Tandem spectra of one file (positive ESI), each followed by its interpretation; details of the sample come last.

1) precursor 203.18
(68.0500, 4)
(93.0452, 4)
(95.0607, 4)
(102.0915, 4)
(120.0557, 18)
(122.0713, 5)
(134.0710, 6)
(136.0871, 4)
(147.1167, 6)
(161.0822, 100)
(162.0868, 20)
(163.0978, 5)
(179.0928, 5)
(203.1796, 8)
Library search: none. No confident formula. Fragments with one fitting formula: 147.1167 C11H15+. Elutes at 49 s.

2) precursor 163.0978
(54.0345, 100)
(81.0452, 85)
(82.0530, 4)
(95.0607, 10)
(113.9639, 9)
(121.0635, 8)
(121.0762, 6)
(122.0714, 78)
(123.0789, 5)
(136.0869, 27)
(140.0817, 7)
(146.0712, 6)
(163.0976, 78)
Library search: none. No confident formula. Fragments with one fitting formula: 146.0712 C8H8N3+, 136.0869 C7H10N3+, 122.0714 C6H8N3+, 121.0762 C7H9N2+, 95.0607 C5H7N2+, 81.0452 C4H5N2+. Elutes at 49 s.

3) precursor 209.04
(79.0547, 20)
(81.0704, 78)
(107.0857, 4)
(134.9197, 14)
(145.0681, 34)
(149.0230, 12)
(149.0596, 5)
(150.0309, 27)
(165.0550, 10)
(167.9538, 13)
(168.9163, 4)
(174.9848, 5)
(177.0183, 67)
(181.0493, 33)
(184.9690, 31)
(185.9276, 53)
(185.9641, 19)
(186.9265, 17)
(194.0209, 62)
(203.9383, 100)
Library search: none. No confident formula. Fragments with one fitting formula: 79.0547 C6H7+. Elutes at 64 s.

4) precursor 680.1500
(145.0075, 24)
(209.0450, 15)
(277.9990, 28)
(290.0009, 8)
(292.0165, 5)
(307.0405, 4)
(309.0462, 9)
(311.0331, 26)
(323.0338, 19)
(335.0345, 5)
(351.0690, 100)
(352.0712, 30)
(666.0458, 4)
Best ion formula, uncertain: C28H32NaO18+. What was isolated is the M+1 isotope of that ion. Confidence 0.86. Elutes at 73 s.

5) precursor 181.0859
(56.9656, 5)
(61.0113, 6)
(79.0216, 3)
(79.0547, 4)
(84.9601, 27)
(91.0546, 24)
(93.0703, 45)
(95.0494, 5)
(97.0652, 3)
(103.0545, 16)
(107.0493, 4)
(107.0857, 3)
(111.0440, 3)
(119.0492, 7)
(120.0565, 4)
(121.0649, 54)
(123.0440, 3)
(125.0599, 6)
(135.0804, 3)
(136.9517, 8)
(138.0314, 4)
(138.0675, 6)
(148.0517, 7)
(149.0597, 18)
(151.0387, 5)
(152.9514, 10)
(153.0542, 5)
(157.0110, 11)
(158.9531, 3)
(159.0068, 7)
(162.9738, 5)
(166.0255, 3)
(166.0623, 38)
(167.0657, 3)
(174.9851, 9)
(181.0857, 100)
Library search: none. No confident formula. Fragments with one fitting formula: 135.0804 C9H11O+, 125.0599 C7H9O2+, 123.0440 C7H7O2+, 121.0649 C8H9O+, 111.0440 C6H7O2+, 107.0493 C7H7O+, 103.0545 C8H7+, 95.0494 C6H7O+, 93.0703 C7H9+, 91.0546 C7H7+, 79.0547 C6H7+. Possible markers: 91.0546 (benzyl or tropylium). Elutes at 81 s.

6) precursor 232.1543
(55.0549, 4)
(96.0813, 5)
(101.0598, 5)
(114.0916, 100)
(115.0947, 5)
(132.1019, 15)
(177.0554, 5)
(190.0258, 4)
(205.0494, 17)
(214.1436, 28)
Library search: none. No confident formula. Fragments with one fitting formula: 132.1019 C6H14NO2+, 114.0916 C6H12NO+. Elutes at 83 s.

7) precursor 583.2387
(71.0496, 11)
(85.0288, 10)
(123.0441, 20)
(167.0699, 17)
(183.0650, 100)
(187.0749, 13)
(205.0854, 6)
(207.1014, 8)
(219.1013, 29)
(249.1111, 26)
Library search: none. No confident formula. Fragments with one fitting formula: 123.0441 C7H7O2+, 85.0288 C4H5O2+, 71.0496 C4H7O+. Elutes at 90 s.

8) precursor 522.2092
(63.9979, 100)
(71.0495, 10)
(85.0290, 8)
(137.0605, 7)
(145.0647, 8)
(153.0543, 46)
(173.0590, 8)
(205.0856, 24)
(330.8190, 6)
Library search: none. No confident formula. Fragments with one fitting formula: 145.0647 C10H9O+, 85.0290 C4H5O2+, 71.0495 C4H7O+. Elutes at 100 s.

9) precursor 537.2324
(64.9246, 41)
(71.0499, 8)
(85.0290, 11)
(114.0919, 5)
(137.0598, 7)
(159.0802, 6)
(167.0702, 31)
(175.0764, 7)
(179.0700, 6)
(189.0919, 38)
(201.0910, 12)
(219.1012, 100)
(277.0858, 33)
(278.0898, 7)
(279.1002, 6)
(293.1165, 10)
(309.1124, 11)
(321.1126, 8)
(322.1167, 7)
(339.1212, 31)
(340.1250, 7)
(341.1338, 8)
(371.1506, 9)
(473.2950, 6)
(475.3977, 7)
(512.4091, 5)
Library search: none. No confident formula. Fragments with one fitting formula: 114.0919 C6H12NO+, 85.0290 C4H5O2+. Elutes at 127 s.

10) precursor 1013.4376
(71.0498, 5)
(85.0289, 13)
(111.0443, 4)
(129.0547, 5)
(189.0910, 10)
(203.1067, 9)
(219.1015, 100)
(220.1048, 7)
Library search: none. No confident formula. Fragments with one fitting formula: 129.0547 C6H9O3+, 85.0289 C4H5O2+. Elutes at 129 s.

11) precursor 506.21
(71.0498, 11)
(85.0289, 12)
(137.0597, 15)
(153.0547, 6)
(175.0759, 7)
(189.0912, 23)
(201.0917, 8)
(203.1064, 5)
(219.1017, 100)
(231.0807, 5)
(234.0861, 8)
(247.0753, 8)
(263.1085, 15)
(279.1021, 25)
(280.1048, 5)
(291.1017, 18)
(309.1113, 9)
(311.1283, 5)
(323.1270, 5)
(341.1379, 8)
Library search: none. No confident formula. Fragments with one fitting formula: 153.0547 C8H9O3+, 85.0289 C4H5O2+. Elutes at 130 s.

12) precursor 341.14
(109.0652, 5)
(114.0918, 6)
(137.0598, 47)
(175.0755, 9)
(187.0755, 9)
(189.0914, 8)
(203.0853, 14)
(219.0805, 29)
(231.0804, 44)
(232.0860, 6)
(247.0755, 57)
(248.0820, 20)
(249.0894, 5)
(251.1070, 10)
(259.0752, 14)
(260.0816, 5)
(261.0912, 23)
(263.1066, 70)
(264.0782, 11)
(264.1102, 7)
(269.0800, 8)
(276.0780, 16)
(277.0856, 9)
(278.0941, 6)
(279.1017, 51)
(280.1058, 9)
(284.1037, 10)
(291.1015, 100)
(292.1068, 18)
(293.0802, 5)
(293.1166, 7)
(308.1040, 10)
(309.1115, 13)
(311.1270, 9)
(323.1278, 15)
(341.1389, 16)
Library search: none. No confident formula. Fragments with one fitting formula: 114.0918 C6H12NO+, 109.0652 C7H9O+. Elutes at 130 s.

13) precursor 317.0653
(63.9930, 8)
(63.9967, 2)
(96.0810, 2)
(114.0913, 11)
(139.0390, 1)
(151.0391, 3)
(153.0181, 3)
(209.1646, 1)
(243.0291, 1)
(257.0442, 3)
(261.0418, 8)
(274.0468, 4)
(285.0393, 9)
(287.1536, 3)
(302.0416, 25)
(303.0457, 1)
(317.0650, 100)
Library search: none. No confident formula. Fragments with one fitting formula: 139.0390 C7H7O3+, 114.0913 C6H12NO+, 96.0810 C6H10N+. Elutes at 134 s.

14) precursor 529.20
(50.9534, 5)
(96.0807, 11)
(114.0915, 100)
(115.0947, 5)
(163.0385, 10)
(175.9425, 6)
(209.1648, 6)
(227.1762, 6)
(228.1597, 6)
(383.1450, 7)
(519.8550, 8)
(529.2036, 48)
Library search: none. No confident formula. Fragments with one fitting formula: 114.0915 C6H12NO+, 96.0807 C6H10N+. Elutes at 157 s.

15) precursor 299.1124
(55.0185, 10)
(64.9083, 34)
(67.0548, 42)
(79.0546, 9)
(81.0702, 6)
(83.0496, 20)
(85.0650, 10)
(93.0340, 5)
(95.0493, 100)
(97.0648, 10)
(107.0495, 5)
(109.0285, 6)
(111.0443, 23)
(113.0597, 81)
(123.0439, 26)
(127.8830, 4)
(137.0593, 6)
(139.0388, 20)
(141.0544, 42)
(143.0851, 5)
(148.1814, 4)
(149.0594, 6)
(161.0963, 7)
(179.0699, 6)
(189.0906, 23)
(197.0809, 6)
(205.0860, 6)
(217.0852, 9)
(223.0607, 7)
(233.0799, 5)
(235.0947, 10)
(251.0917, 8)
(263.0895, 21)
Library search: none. No confident formula. Fragments with one fitting formula: 139.0388 C7H7O3+, 123.0439 C7H7O2+, 113.0597 C6H9O2+, 111.0443 C6H7O2+, 109.0285 C6H5O2+, 107.0495 C7H7O+, 97.0648 C6H9O+, 95.0493 C6H7O+, 85.0650 C5H9O+, 83.0496 C5H7O+, 81.0702 C6H9+, 79.0546 C6H7+, 67.0548 C5H7+. Elutes at 201 s.

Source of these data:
Sample origin: Euphorbiaceae
Mass spectrometer: Q-Exactive Plus
Preparation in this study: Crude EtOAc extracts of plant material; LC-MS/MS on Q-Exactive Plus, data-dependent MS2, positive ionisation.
Setting: New Caledonia
Material: plant crude extract
Method: Q-Exactive Plus, ddMS2, positive mode
Extract: ethyl acetate
Title: New Caledonian Euphorbiaceae part2
Accession: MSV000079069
